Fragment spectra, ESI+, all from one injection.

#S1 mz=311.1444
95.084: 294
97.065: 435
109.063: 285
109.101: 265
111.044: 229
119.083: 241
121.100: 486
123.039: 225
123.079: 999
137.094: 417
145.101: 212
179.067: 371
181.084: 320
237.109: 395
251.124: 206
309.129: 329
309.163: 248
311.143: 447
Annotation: Formula: undetermined. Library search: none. Retention 10.0 min.

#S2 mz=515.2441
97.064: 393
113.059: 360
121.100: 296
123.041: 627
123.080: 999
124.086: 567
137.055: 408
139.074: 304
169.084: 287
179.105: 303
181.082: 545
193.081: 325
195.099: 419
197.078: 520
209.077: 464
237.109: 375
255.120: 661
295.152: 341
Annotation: Tentative composition C21H35N6O9+. The call may need more than this one scan. Retention 10.3 min.

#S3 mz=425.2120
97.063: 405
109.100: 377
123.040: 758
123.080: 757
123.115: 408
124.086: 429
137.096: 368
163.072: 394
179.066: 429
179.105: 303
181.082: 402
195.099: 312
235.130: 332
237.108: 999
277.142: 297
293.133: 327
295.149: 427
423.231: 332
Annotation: Tentative composition C20H34NaO8+. A better scan would help confirm this. Retention 10.2 min.

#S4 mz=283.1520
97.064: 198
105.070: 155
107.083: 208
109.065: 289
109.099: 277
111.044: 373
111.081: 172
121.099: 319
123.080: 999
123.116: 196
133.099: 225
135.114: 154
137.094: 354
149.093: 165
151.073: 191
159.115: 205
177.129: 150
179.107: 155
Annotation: Likely artemisinin, CC1CCC2C(C)C(=O)OC3OC4(C)CCC1C32OO4 (C15H22O5, [M+H]+). Retention 10.6 min.
Chance of each structure for C15H22O5 [M+H]+: artemisinin, CC1CCC2C(C)C(=O)OC3OC4(C)CCC1C32OO4 (0.71) | CC1CCC2CC(=O)OC3(C)OC4(C)CCC1C23OO4 (0.05) | CC1CCC23OOC(C)(O2)C2OC3(C1)C(C)C(=O)C2C (0.04) | CC1COC2OC3(C)CCC4C(C)C(=O)CC1C24OO3 (0.03) | none of these (0.17)

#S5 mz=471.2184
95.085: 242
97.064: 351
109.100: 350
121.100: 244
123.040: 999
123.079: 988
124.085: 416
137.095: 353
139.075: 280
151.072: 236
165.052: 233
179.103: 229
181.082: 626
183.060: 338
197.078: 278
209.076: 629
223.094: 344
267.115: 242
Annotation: Tentative composition C21H36NaO10+. A better scan would help confirm this. Retention 10.1 min.

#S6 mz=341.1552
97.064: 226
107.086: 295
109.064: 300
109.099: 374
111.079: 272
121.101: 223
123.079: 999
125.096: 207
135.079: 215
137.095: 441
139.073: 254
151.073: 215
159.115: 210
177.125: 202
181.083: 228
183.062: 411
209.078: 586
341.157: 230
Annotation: Tentative formulas, best first: C15H26NaO7+ 0.09. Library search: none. Retention 10.4 min.

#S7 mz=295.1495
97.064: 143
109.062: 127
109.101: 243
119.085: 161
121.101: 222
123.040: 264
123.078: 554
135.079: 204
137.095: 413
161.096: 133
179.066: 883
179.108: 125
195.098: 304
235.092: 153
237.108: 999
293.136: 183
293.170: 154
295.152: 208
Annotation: Tentative composition C14H24NaO5+. A better scan would help confirm this. Retention 10.1 min.

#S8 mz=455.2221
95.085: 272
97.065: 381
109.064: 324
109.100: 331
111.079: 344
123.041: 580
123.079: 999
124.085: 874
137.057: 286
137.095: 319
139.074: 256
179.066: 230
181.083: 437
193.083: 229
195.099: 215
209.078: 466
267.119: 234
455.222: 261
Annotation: C21H36NaO9+; most likely C21H36O9 as [M+Na]+. No structure assigned. A better scan would help confirm this. Retention 10.6 min.

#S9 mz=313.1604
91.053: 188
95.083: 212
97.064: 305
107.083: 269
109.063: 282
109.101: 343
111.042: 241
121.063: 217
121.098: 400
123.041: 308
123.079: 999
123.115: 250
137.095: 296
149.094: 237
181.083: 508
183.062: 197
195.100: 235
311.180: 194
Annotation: Tentative composition C14H26NaO6+. The call may need more than this one scan. Retention 9.9 min.

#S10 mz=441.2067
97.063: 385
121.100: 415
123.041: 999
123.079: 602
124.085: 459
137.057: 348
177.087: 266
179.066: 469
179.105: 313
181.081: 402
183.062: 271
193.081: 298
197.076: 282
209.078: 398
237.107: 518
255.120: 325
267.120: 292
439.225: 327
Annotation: C20H34NaO9+; most likely C20H34O9 as [M+Na]+. No structure assigned. A better scan would help confirm this. Retention 10.1 min.

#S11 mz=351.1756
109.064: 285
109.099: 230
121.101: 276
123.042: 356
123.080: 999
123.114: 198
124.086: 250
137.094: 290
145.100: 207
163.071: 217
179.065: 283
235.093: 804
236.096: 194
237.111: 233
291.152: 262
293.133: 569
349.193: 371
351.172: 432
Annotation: Precursor loses C2H4O2 to 291.152. Fragments: 293.133 C14H22NaO5+, 235.093 C11H16NaO4+. Tentative composition C17H28NaO6+. Retention 10.3 min.

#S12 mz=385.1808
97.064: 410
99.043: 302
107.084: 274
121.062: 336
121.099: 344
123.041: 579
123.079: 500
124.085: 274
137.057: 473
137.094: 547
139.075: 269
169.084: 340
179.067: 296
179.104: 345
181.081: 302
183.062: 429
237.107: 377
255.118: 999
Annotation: Formula: undetermined. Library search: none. Retention 10.3 min.

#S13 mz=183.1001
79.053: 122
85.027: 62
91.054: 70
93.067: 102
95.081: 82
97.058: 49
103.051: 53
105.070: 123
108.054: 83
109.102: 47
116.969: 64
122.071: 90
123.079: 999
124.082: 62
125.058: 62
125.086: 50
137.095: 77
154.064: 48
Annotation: Composition C10H15O3+; not identified further. A better scan would help confirm this. Retention 10.3 min.

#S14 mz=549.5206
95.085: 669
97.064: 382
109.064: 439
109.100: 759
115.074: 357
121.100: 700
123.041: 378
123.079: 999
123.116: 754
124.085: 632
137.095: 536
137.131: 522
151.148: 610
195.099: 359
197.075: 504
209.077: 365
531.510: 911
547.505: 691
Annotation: Precursor loses H2O to 531.510. Formula: undetermined. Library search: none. Retention 10.6 min.

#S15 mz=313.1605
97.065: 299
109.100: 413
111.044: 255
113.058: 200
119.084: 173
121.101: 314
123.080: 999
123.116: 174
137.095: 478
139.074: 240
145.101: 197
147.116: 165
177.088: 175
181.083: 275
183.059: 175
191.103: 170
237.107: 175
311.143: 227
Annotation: Tentative composition C14H26NaO6+. Another ion of the same compound would help confirm this. Retention 10.4 min.

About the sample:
Sample origin: Homo sapiens
Instrument: maXis
Material: feces (swab extract)
Extract: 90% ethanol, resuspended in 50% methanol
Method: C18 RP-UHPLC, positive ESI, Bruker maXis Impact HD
Project: feeding study
